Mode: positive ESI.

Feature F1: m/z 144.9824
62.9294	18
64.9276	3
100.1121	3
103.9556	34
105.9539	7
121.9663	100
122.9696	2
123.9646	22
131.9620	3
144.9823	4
Reads as inorganic or metal-containing ion. Retention time: 7.0 min.

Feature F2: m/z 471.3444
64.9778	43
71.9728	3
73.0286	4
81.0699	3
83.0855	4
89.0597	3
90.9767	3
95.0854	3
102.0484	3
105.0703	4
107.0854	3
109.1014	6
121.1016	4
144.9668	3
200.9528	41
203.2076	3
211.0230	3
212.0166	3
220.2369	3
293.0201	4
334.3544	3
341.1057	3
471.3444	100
The ion is C28H48NaO4+. This ion alone may not settle the call. Retention time: 7.0 min.

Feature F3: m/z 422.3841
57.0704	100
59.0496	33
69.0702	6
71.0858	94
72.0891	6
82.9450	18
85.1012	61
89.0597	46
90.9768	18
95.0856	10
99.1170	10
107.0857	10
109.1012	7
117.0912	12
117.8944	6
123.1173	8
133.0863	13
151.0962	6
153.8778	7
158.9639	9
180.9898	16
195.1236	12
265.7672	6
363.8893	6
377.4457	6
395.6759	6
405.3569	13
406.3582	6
Tentatively 2-[2-[2-(2-pentadecoxyethoxy)ethoxy]ethoxy]ethanol, CCCCCCCCCCCCCCCOCCOCCOCCOCCO or a related isomer (C23H48O5, [M+NH4]+). Likely class: Organooxygen compounds. Retention time: 7.0 min.
Peak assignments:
57.0704: C4H9+
59.0496: C3H7O+
69.0702: C5H9+
71.0858: C5H11+
85.1012: C6H13+
95.0856: C7H11+
99.1170: C7H15+
107.0857: C8H11+
109.1012: C8H13+
117.0912: C6H13O2+
123.1173: C9H15+
151.0962: C6H15O4+
195.1236: C8H19O5+
405.3569: C23H49O5+ (loss of NH3)
Possible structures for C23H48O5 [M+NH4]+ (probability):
0.38 2-[2-[2-(2-pentadecoxyethoxy)ethoxy]ethoxy]ethanol, CCCCCCCCCCCCCCCOCCOCCOCCOCCO
0.62 none of these

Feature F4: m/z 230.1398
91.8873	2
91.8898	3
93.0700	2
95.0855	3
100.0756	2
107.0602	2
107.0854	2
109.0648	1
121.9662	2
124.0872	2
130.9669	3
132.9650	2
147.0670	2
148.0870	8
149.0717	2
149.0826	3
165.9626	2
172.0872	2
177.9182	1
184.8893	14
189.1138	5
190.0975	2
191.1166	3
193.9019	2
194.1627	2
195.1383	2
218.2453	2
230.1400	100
Best ion formula, uncertain: C12H16N5+. This scan alone may not settle the call. Retention time: 7.0 min.

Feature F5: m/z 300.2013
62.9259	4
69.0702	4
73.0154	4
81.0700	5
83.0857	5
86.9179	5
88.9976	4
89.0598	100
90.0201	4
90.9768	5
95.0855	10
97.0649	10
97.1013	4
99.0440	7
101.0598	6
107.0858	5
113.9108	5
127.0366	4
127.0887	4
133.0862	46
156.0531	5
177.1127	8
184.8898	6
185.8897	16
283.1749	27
[M+NH4]+ of C12H26O7, probably Hexaethylene glycol, OCCOCCOCCOCCOCCOCCO. Retention time: 7.0 min.
Peak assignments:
69.0702: C5H9+
81.0700: C6H9+
83.0857: C6H11+
89.0598: C4H9O2+ (piece *CCOCCO)
95.0855: C7H11+
97.0649: C6H9O+
97.1013: C7H13+
99.0440: C5H7O2+
101.0598: C5H9O2+ (loss of C7H21NO5)
107.0858: C8H11+ (loss of C4H19NO7)
133.0862: C6H13O3+ (piece *CCOCCOCCO)
283.1749: C12H27O7+ (loss of NH3)
Possible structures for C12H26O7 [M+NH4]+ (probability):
0.76 Hexaethylene glycol, OCCOCCOCCOCCOCCOCCO
0.24 none of these

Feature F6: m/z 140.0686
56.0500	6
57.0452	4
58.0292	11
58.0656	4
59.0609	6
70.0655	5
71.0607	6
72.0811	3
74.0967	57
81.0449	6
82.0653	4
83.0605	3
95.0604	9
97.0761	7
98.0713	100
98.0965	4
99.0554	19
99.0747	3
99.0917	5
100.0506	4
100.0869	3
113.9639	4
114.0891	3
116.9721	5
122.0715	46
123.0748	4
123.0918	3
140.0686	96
Fragments with one fitting formula: 99.0554 C4H7N2O+, 98.0713 C4H8N3+, 95.0604 C5H7N2+, 81.0449 C4H5N2+, 71.0607 C3H7N2+, 59.0609 C2H7N2+, 58.0292 C2H4NO+, 56.0500 C3H6N+. Retention time: 7.1 min.

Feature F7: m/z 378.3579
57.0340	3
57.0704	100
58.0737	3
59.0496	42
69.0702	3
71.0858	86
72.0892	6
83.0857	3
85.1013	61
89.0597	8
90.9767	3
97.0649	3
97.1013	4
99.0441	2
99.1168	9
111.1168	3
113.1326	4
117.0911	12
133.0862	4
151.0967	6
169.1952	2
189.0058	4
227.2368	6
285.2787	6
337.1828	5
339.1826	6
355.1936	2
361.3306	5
Tentatively 1-[1-(1-dodecoxypropan-2-yloxy)propan-2-yloxy]propan-2-ol, CCCCCCCCCCCCOCC(C)OCC(C)OCC(C)O or a related isomer (C21H44O4, [M+NH4]+). Likely class: Organooxygen compounds. Retention time: 7.1 min.
Peak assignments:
57.0704: C4H9+
59.0496: C3H7O+
71.0858: C5H11+
85.1013: C6H13+
99.1168: C7H15+
113.1326: C8H17+
117.0911: C6H13O2+
151.0967: C6H15O4+
285.2787: C18H37O2+ (loss of C3H11NO2)
361.3306: C21H45O4+ (loss of NH3)
Possible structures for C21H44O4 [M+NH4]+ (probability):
0.69 1-[1-(1-dodecoxypropan-2-yloxy)propan-2-yloxy]propan-2-ol, CCCCCCCCCCCCOCC(C)OCC(C)OCC(C)O
0.08 2-[2-(2-dodecoxypropoxy)propoxy]propan-1-ol, CCCCCCCCCCCCOC(C)COC(C)COC(C)CO
0.23 none of these

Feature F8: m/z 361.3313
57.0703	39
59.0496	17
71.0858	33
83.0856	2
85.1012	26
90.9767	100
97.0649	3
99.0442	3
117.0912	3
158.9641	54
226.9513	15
Best ion formula, uncertain: C21H45O4+. Much of the strong signal is not assigned to this ion. Retention time: 7.1 min.

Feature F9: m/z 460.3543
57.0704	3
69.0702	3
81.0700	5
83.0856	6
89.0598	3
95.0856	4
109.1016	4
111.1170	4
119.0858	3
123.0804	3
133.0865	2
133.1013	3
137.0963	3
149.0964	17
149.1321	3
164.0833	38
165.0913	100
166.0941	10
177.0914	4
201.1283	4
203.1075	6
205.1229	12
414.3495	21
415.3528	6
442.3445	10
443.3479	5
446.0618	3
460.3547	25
Neutral losses: H2O to 442.3445, CH2O2 to 414.3495. Candidate ion formulas, none certain: C27H46N3O3+ (score 0.70, explains 87%); C25H51NO4P+ (score 0.29, explains 87%). If right, neutral C27H45N3O3, [M+H]+. Assuming C27H46N3O3+: assigned ions: 442.3445 C27H44N3O2+, 414.3495 C26H44N3O+, 205.1229 C13H17O2+, 203.1075 C13H15O2+, 201.1283 C14H17O+, 165.0913 C10H13O2+, 149.0964 C10H13O+, 109.1016 C8H13+, 83.0856 C6H11+, 81.0700 C6H9+. Retention time: 7.1 min.

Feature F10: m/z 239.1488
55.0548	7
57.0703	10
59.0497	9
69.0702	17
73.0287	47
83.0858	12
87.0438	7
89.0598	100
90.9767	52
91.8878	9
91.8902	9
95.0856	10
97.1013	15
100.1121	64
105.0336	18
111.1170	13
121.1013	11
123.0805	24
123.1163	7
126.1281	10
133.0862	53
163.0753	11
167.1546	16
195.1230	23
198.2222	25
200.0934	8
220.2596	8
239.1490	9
[M+H]+ of C10H22O6, probably pentaethylene glycol, OCCOCCOCCOCCOCCO. Likely class: Organooxygen compounds. Retention time: 7.1 min.
Peak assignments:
55.0548: C4H7+ (loss of C6H16O6)
57.0703: C4H9+ (loss of C6H14O6)
59.0497: C3H7O+ (loss of C7H16O5)
69.0702: C5H9+ (loss of C5H14O6)
73.0287: C3H5O2+ (loss of C7H18O4)
83.0858: C6H11+ (loss of C4H12O6)
87.0438: C4H7O2+ (loss of C6H16O4)
89.0598: C4H9O2+ (piece *CCOCCO)
95.0856: C7H11+ (loss of C3H12O6)
97.1013: C7H13+ (loss of C3H10O6)
105.0336: C7H5O+ (loss of C3H18O5)
111.1170: C8H15+ (loss of C2H8O6)
121.1013: C9H13+ (loss of CH10O6)
123.0805: C8H11O+ (loss of C2H12O5)
123.1163: C9H15+ (loss of CH8O6)
133.0862: C6H13O3+ (piece *CCOCCOCCO)
195.1230: C8H19O5+ (loss of C2H4O)
239.1490: C10H23O6+ precursor
Possible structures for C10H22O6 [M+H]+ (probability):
0.83 pentaethylene glycol, OCCOCCOCCOCCOCCO
0.17 none of these

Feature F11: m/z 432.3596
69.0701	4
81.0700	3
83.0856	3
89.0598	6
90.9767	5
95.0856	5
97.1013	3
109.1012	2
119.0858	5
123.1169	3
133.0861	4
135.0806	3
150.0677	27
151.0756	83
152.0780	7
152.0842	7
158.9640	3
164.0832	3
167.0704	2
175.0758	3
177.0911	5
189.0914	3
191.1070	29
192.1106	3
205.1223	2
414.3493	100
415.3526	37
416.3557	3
Neutral losses: H2O to 414.3493. Fragments with one fitting formula: 151.0756 C9H11O2+, 89.0598 C4H9O2+. Retention time: 7.2 min.

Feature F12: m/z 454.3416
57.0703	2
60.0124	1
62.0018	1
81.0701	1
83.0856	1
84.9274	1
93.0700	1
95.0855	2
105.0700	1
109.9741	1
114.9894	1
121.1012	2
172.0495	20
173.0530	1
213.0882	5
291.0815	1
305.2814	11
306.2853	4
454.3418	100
Fragments with one fitting formula: 121.1012 C9H13+, 105.0700 C8H9+, 95.0855 C7H11+, 93.0700 C7H9+, 83.0856 C6H11+, 81.0701 C6H9+, 57.0703 C4H9+. Retention time: 7.2 min.

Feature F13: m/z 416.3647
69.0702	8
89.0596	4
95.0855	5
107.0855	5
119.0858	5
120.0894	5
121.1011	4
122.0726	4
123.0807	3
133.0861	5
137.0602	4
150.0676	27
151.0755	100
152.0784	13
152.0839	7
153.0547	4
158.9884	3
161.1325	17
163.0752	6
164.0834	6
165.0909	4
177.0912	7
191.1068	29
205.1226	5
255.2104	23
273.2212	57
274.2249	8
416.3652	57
Fragments with one fitting formula: 161.1325 C12H17+, 133.0861 C6H13O3+, 95.0855 C7H11+, 69.0702 C5H9+. Retention time: 7.2 min.

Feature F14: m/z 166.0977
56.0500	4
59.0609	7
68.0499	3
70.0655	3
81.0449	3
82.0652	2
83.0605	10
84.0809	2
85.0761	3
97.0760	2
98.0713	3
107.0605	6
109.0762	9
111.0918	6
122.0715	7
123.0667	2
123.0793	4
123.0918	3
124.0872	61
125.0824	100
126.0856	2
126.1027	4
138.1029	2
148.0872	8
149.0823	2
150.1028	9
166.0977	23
The ion is C8H12N3O+. This scan alone may not settle the call. Retention time: 7.2 min.

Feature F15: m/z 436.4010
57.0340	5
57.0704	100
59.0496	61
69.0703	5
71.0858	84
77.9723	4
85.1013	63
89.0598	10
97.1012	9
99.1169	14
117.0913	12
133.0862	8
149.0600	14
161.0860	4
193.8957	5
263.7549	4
Tentatively CCCCCCCCCCCCOCC(C)OCC(C)OCC(C)OCC(C)O or a related isomer (C24H50O5, [M+NH4]+). Likely class: Organooxygen compounds. Retention time: 7.3 min.
Peak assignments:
57.0340: C3H5O+
57.0704: C4H9+
59.0496: C3H7O+
69.0703: C5H9+
71.0858: C5H11+
85.1013: C6H13+
97.1012: C7H13+
99.1169: C7H15+
117.0913: C6H13O2+
Possible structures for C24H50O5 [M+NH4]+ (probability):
0.56 CCCCCCCCCCCCOCC(C)OCC(C)OCC(C)OCC(C)O
0.21 2-[2-[2-(2-dodecoxypropoxy)propoxy]propoxy]propan-1-ol, CCCCCCCCCCCCOC(C)COC(C)COC(C)COC(C)CO
0.23 none of these

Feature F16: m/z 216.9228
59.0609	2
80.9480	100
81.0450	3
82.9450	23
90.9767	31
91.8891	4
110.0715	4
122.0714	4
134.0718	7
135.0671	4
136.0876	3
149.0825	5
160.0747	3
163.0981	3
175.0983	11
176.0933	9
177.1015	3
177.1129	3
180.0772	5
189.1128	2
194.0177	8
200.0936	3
Reads as inorganic or metal-containing ion. Retention time: 7.3 min.

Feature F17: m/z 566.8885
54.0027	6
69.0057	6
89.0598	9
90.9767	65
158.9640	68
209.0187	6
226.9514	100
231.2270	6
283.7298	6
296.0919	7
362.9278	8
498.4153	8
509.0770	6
Reads as inorganic or metal-containing ion. Retention time: 7.3 min.

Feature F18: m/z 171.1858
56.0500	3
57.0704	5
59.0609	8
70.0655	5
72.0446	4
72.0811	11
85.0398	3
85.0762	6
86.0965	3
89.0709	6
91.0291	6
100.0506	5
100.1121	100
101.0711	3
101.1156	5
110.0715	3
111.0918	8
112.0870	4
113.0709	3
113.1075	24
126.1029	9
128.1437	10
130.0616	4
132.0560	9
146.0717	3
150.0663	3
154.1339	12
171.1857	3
Likely formula C10H22N2 ([M+H]+, ion C10H23N2+). Retention time: 7.3 min.
Peak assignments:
57.0704: C4H9+ (loss of C6H14N2)
59.0609: C2H7N2+ (loss of C8H16)
70.0655: C4H8N+ (loss of C6H15N)
72.0811: C4H10N+ (loss of C6H13N)
85.0762: C4H9N2+ (loss of C6H14)
100.1121: C6H14N+ (loss of C4H9N)
113.1075: C6H13N2+ (loss of C4H10)
128.1437: C8H18N+ (loss of C2H5N)
171.1857: C10H23N2+ precursor

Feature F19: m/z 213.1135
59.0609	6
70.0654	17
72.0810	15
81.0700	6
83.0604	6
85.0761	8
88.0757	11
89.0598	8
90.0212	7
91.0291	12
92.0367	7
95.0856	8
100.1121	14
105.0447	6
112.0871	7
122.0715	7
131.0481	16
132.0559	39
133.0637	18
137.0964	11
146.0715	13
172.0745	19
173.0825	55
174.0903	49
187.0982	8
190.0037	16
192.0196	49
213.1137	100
Likely formula C12H12N4 ([M+H]+, ion C12H13N4+). This scan alone may not settle the call. Retention time: 7.3 min.
Peak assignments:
59.0609: C2H7N2+ (loss of C10H6N2)
70.0654: C4H8N+ (loss of C8H5N3)
81.0700: C6H9+ (loss of C6H4N4)
83.0604: C4H7N2+ (loss of C8H6N2)
85.0761: C4H9N2+ (loss of C8H4N2)
91.0291: C5H3N2+ (loss of C7H10N2)
92.0367: C5H4N2+•
105.0447: C6H5N2+ (loss of C6H8N2)
122.0715: C6H8N3+ (loss of C6H5N)
131.0481: C7H5N3+•
132.0559: C7H6N3+ (loss of C5H7N)
133.0637: C7H7N3+•
146.0715: C8H8N3+ (loss of C4H5N)
172.0745: C9H8N4+•
173.0825: C9H9N4+ (loss of C3H4)
174.0903: C9H10N4+•
187.0982: C10H11N4+ (loss of C2H2)
213.1137: C12H13N4+ precursor

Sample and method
Species: Homo sapiens
Acquired on: Q Exactive
Study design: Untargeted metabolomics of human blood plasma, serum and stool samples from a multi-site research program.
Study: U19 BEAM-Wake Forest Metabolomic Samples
